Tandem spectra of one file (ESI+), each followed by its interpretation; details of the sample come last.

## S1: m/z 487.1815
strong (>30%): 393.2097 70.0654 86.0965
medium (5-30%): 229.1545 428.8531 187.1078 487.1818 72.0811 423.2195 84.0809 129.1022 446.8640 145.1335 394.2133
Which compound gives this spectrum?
Small ions: 86.0965 C5H12N+, 84.0809 C5H10N+, 72.0811 C4H10N+, 70.0654 C4H8N+. Possible markers: 86.0965 (leucine or isoleucine immonium), 70.0654 (proline immonium). No formula scored well. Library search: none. RT = 2.0 min

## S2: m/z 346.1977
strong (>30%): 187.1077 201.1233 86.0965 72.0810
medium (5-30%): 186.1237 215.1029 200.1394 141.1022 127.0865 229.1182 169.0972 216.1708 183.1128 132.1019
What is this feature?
[M+H]+ of C15H27N3O6; a weak lead is Asp-Leu-Val, CC(C)CC(NC(=O)C(N)CC(=O)O)C(=O)NC(C(=O)O)C(C)C or something close to it. RT = 2.1 min.
Possible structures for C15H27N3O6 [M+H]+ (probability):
  Asp-Leu-Val, CC(C)CC(NC(=O)C(N)CC(=O)O)C(=O)NC(C(=O)O)C(C)C: 0.08
  Asp-Ile-Val, CCC(C)C(NC(=O)C(N)CC(=O)O)C(=O)NC(C(=O)O)C(C)C: 0.07
  none of these: 0.85
Assigned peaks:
  72.0810: C4H10N+
  86.0965: C5H12N+
  127.0865: C6H11N2O+
  132.1019: C6H14NO2+
  141.1022: C7H13N2O+
  169.0972: C8H13N2O2+ loss of C7H15NO4
  183.1128: C9H15N2O2+ loss of C6H13NO4
  186.1237: C8H16N3O2+ loss of C7H12O4
  187.1077: C8H15N2O3+ loss of C7H13NO3
  200.1394: C9H18N3O2+ loss of C6H10O4
  201.1233: C9H17N2O3+ loss of C6H11NO3
  215.1029: C9H15N2O4+ loss of C6H13NO2
  216.1708: C10H22N3O2+ loss of C5H6O4
  229.1182: C10H17N2O4+ loss of C5H11NO2

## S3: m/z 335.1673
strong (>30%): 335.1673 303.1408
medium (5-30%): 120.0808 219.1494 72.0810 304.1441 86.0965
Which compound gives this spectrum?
Losses from the precursor: CH4O to 303.1408. Small ions: 120.0808 C8H10N+, 86.0965 C5H12N+, 72.0810 C4H10N+. Possible markers: 120.0808 (phenylalanine immonium). No formula scored well. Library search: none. RT = 1.8 min

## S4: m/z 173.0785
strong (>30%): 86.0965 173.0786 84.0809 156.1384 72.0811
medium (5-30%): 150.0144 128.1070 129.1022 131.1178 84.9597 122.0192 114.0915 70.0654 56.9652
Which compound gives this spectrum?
Small ions: 70.0654 C4H8N+. No formula scored well. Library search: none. RT = 1.8 min

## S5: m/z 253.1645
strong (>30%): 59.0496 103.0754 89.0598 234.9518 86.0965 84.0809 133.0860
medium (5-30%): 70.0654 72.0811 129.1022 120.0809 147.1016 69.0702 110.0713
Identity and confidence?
Small ions: 120.0809 C8H10N+, 89.0598 C4H9O2+, 86.0965 C5H12N+, 84.0809 C5H10N+, 72.0811 C4H10N+, 70.0654 C4H8N+, 59.0496 C3H7O+. Possible markers: 120.0809 (phenylalanine immonium), 89.0598 (polyethylene glycol unit), 86.0965 (leucine or isoleucine immonium). No formula scored well. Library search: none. RT = 2.0 min

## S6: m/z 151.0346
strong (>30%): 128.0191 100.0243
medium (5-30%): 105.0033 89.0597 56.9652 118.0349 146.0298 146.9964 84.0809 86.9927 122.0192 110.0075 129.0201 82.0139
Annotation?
Reads as magnesium adduct ion (MgC5H7N2O2+). RT = 1.7 min

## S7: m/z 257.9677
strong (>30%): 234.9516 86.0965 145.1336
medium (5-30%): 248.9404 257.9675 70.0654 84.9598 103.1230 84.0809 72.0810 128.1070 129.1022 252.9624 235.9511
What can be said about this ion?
No formula scored well. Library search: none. RT = 1.8 min

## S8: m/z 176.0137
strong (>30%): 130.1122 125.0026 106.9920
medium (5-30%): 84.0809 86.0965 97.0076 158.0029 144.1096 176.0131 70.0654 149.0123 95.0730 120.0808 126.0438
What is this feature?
Reads as calcium adduct ion (CaC8H8O2+). RT = 2.1 min

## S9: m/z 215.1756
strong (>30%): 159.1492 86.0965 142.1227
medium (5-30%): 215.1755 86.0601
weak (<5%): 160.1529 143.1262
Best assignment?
[M+H]+ of C11H22N2O2, probably N-[5-(propanoylamino)pentyl]propanamide, CCC(=O)NCCCCCNC(=O)CC. Likely class: Carboxylic acids and derivatives. RT = 2.1 min.
Possible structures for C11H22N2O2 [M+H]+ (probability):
  N-[5-(propanoylamino)pentyl]propanamide, CCC(=O)NCCCCCNC(=O)CC: 0.74
  none of these: 0.26
Assigned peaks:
  86.0601: C4H8NO+ from *CNC(=O)CC
  86.0965: C5H12N+ loss of C6H11NO2
  142.1227: C8H16NO+ from *CCCCCNC(=O)CC
  159.1492: C8H19N2O+ from *NCCCCCNC(=O)CC
  215.1755: precursor

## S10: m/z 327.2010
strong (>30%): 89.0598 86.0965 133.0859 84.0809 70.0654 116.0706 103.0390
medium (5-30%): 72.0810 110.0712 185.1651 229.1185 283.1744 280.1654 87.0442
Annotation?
Small ions: 116.0706 C5H10NO2+, 103.0390 C4H7O3+, 89.0598 C4H9O2+, 87.0442 C4H7O2+, 86.0965 C5H12N+, 84.0809 C5H10N+, 72.0810 C4H10N+, 70.0654 C4H8N+. Possible markers: 89.0598 (polyethylene glycol unit), 86.0965 (leucine or isoleucine immonium), 84.0809 (lysine or pipecolate immonium). No formula scored well. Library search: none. RT = 1.8 min

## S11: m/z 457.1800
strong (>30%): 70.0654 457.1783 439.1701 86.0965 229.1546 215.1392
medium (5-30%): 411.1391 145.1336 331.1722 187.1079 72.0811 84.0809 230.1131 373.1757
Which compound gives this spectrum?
Losses from the precursor: H2O to 439.1701, C2H6O to 411.1391. Small ions: 86.0965 C5H12N+, 84.0809 C5H10N+, 72.0811 C4H10N+, 70.0654 C4H8N+. Possible markers: 86.0965 (leucine or isoleucine immonium), 84.0809 (lysine or pipecolate immonium), 70.0654 (proline immonium). No formula scored well. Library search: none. RT = 2.0 min

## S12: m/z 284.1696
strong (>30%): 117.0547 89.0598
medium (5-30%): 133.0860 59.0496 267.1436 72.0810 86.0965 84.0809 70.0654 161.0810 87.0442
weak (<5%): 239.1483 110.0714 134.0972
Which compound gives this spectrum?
Tentatively COC(=O)COCCOCCOCCOCCO (C11H22O7, [M+NH4]+). RT = 2.0 min.
Possible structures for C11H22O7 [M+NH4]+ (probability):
  COC(=O)COCCOCCOCCOCCO: 0.65
  none of these: 0.35
Assigned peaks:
  59.0496: C3H7O+
  87.0442: C4H7O2+ loss of C7H19NO5
  89.0598: C4H9O2+ loss of C7H17NO5
  117.0547: C5H9O3+ loss of C6H17NO4
  239.1483: C10H23O6+ loss of CH3NO
  267.1436: C11H23O7+ loss of NH3

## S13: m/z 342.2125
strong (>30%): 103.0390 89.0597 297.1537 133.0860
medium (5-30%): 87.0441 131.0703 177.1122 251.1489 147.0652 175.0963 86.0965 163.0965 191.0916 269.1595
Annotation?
Likely formula C14H28O8 ([M+NH4]+, ion C14H32NO8+). RT = 1.7 min.
Assigned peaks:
  87.0441: C4H7O2+
  89.0597: C4H9O2+
  103.0390: C4H7O3+
  131.0703: C6H11O3+
  147.0652: C6H11O4+ loss of C8H21NO4
  163.0965: C7H15O4+ loss of C7H17NO4
  175.0963: C8H15O4+ loss of C6H17NO4
  177.1122: C8H17O4+ loss of C6H15NO4
  251.1489: C11H23O6+ loss of C3H9NO2
  269.1595: C11H25O7+ loss of C3H7NO
  297.1537: C12H25O8+ loss of C2H7N

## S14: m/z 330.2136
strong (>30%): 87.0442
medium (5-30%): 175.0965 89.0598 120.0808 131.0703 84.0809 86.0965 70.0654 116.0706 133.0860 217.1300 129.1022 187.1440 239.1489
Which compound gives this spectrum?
Best ion formula, uncertain: C13H32NO8+. Another ion of the same compound would help confirm this. RT = 1.8 min.
Assigned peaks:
  70.0654: C4H8N+
  84.0809: C5H10N+
  86.0965: C5H12N+
  87.0442: C4H7O2+
  89.0598: C4H9O2+
  116.0706: C5H10NO2+
  120.0808: C8H10N+
  131.0703: C6H11O3+ loss of C7H21NO5
  175.0965: C8H15O4+ loss of C5H17NO4
  239.1489: C10H23O6+ loss of C3H9NO2

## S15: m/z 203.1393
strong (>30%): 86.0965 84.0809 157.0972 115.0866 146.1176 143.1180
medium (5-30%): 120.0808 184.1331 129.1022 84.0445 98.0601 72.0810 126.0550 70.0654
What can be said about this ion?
Likely formula C9H18N2O3 ([M+H]+, ion C9H19N2O3+). Likely class: Carboxylic acids and derivatives. A better scan would help confirm this. RT = 2.0 min.
Assigned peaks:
  70.0654: C4H8N+ loss of C5H11NO3
  72.0810: C4H10N+ loss of C5H9NO3
  84.0445: C4H6NO+ loss of C5H13NO2
  84.0809: C5H10N+ loss of C4H9NO3
  86.0965: C5H12N+ loss of C4H7NO3
  98.0601: C5H8NO+ loss of C4H11NO2
  115.0866: C5H11N2O+ loss of C4H8O2
  120.0808: C8H10N+ loss of CH9NO3
  126.0550: C6H8NO2+ loss of C3H11NO
  129.1022: C6H13N2O+ loss of C3H6O2
  143.1180: C7H15N2O+ loss of C2H4O2
  146.1176: C7H16NO2+ loss of C2H3NO
  157.0972: C7H13N2O2+ loss of C2H6O

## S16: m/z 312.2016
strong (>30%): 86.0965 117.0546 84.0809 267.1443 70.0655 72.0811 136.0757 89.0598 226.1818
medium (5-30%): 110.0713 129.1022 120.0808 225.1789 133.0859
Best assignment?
Best ion formula, uncertain: C13H30NO7+. A better scan would help confirm this. RT = 2.0 min.
Assigned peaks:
  89.0598: C4H9O2+
  117.0546: C5H9O3+ loss of C8H21NO4
  267.1443: C11H23O7+ loss of C2H7N

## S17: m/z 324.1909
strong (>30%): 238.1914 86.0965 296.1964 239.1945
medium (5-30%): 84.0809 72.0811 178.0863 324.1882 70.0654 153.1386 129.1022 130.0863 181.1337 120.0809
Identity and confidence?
Likely formula C14H27N3O4 ([M+Na]+, ion C14H27N3NaO4+). Another ion of the same compound would help confirm this. RT = 1.8 min.
Assigned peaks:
  70.0654: C4H8N+
  72.0811: C4H10N+
  84.0809: C5H10N+
  86.0965: C5H12N+
  120.0809: C8H10N+
  129.1022: C6H13N2O+ loss of C8H14NNaO3
  130.0863: C6H12NO2+ loss of C8H15N2NaO2
  153.1386: C9H17N2+ loss of C5H10NNaO4
  178.0863: C10H12NO2+ loss of C4H15N2NaO2
  181.1337: C10H17N2O+ loss of C4H10NNaO3
  238.1914: C13H24N3O+ loss of CH3NaO3
  324.1882: precursor

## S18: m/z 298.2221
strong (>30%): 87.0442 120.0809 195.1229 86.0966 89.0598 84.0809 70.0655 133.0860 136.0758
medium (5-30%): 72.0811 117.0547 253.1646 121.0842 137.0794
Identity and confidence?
Best ion formula, uncertain: C13H32NO6+. The call may need more than this one scan. RT = 2.0 min.
Assigned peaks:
  87.0442: C4H7O2+
  89.0598: C4H9O2+
  117.0547: C5H9O3+ loss of C8H23NO3
  195.1229: C8H19O5+ loss of C5H13NO
  253.1646: C11H25O6+ loss of C2H7N

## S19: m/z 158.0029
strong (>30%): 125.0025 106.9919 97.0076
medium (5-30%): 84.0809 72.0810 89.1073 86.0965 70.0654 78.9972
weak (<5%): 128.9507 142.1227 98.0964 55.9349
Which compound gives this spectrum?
No formula scored well. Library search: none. RT = 1.9 min

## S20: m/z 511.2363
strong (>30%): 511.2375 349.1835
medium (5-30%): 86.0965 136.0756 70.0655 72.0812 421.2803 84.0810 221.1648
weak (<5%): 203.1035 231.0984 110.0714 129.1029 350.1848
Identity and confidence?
Losses from the precursor: C6H10O5 to 349.1835. Small ions: 129.1029 C6H13N2O+, 86.0965 C5H12N+, 84.0810 C5H10N+, 72.0812 C4H10N+, 70.0655 C4H8N+. Possible markers: 86.0965 (leucine or isoleucine immonium), 84.0810 (lysine or pipecolate immonium), 70.0655 (proline immonium). No formula scored well. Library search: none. RT = 1.8 min

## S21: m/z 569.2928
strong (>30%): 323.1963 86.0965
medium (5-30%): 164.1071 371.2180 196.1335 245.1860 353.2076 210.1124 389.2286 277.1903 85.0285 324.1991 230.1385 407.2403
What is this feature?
Losses from the precursor: C6H12O6 to 389.2286, C12H20O10 to 245.1860. Small ions: 86.0965 C5H12N+, 85.0285 C4H5O2+. Possible markers: 86.0965 (leucine or isoleucine immonium). No formula scored well. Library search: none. RT = 1.9 min

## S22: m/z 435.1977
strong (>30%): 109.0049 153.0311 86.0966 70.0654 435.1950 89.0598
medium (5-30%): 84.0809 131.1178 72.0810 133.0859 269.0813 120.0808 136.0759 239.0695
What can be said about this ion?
Small ions: 136.0759 C8H10NO+, 120.0808 C8H10N+, 89.0598 C4H9O2+, 86.0966 C5H12N+, 84.0809 C5H10N+, 72.0810 C4H10N+, 70.0654 C4H8N+. Possible markers: 89.0598 (polyethylene glycol unit), 86.0966 (leucine or isoleucine immonium), 84.0809 (lysine or pipecolate immonium). No formula scored well. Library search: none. RT = 2.0 min

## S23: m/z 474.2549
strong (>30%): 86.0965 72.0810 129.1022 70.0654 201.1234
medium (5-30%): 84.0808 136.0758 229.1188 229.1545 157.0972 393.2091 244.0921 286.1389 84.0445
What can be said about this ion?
Best ion formula, uncertain: C20H36N5O8+. RT = 1.9 min.
Assigned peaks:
  70.0654: C4H8N+
  72.0810: C4H10N+
  84.0445: C4H6NO+
  84.0808: C5H10N+
  86.0965: C5H12N+
  129.1022: C6H13N2O+
  136.0758: C8H10NO+
  157.0972: C7H13N2O2+
  201.1234: C9H17N2O3+
  229.1188: C10H17N2O4+
  229.1545: C11H21N2O3+
  244.0921: C9H14N3O5+
  286.1389: C12H20N3O5+ loss of C8H16N2O3

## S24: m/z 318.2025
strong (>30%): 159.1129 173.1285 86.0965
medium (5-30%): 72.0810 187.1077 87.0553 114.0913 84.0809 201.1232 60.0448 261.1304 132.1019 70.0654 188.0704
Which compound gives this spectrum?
[M+H]+ of C14H27N3O5; a weak lead is Ser-Val-Leu, CC(C)CC(NC(=O)C(NC(=O)C(N)CO)C(C)C)C(=O)O or something close to it. RT = 1.8 min.
Possible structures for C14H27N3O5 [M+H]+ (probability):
  Ser-Val-Ile, CCC(C)C(NC(=O)C(NC(=O)C(N)CO)C(C)C)C(=O)O: 0.20
  Ser-Val-Leu, CC(C)CC(NC(=O)C(NC(=O)C(N)CO)C(C)C)C(=O)O: 0.15
  Ser-Leu-Val, CC(C)CC(NC(=O)C(N)CO)C(=O)NC(C(=O)O)C(C)C: 0.07
  none of these: 0.58
Assigned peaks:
  60.0448: C2H6NO+
  70.0654: C4H8N+
  72.0810: C4H10N+
  84.0809: C5H10N+
  86.0965: C5H12N+
  87.0553: C3H7N2O+
  114.0913: C6H12NO+
  132.1019: C6H14NO2+ loss of C8H14N2O3
  159.1129: C7H15N2O2+ loss of C7H13NO3
  173.1285: C8H17N2O2+ loss of C6H11NO3
  187.1077: C8H15N2O3+ loss of C6H13NO2
  201.1232: C9H17N2O3+ loss of C5H11NO2

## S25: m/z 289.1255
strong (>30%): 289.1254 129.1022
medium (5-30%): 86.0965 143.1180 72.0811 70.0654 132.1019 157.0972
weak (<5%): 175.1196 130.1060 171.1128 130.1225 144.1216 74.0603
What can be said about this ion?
Small ions: 86.0965 C5H12N+, 74.0603 C3H8NO+, 72.0811 C4H10N+, 70.0654 C4H8N+. Possible markers: 86.0965 (leucine or isoleucine immonium), 70.0654 (proline immonium). No formula scored well. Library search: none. RT = 1.9 min

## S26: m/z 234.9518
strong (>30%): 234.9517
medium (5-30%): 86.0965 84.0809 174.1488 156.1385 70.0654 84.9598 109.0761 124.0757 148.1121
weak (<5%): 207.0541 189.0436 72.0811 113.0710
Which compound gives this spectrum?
No formula scored well. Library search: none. RT = 1.8 min

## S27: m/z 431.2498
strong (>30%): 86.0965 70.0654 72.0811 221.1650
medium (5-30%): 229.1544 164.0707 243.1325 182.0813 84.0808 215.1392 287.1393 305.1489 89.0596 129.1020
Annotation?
Likely formula C19H34N4O7 ([M+H]+, ion C19H35N4O7+). A better scan would help confirm this. RT = 1.8 min.
Assigned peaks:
  70.0654: C4H8N+
  72.0811: C4H10N+
  84.0808: C5H10N+
  86.0965: C5H12N+
  89.0596: C4H9O2+
  129.1020: C6H13N2O+
  164.0707: C9H10NO2+
  182.0813: C9H12NO3+
  215.1392: C10H19N2O3+
  221.1650: C13H21N2O+
  229.1544: C11H21N2O3+
  243.1325: C11H19N2O4+ loss of C8H16N2O3
  287.1393: C16H19N2O3+ loss of C3H16N2O4
  305.1489: C16H21N2O4+ loss of C3H14N2O3

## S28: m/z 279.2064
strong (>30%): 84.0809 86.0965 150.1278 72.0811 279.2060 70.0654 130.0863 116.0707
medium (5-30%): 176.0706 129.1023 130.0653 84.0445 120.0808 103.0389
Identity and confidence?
Best ion formula, uncertain: C16H27N2O2+. RT = 1.8 min.
Assigned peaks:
  70.0654: C4H8N+
  72.0811: C4H10N+
  84.0445: C4H6NO+ loss of C12H21NO
  84.0809: C5H10N+ loss of C11H17NO2
  86.0965: C5H12N+ loss of C11H15NO2
  116.0707: C5H10NO2+ loss of C11H17N
  120.0808: C8H10N+ loss of C8H17NO2
  129.1023: C6H13N2O+ loss of C10H14O
  130.0653: C9H8N+ loss of C7H19NO2
  130.0863: C6H12NO2+ loss of C10H15N
  150.1278: C10H16N+ loss of C6H11NO2
  279.2060: precursor

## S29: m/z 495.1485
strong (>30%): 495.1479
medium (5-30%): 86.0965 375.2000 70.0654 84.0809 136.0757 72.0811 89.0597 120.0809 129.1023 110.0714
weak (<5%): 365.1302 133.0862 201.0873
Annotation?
Small ions: 120.0809 C8H10N+, 89.0597 C4H9O2+, 86.0965 C5H12N+, 84.0809 C5H10N+, 72.0811 C4H10N+, 70.0654 C4H8N+. Possible markers: 120.0809 (phenylalanine immonium), 89.0597 (polyethylene glycol unit), 86.0965 (leucine or isoleucine immonium). No formula scored well. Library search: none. RT = 2.0 min

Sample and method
Sample origin: Homo sapiens
Acquired on: Q Exactive
Study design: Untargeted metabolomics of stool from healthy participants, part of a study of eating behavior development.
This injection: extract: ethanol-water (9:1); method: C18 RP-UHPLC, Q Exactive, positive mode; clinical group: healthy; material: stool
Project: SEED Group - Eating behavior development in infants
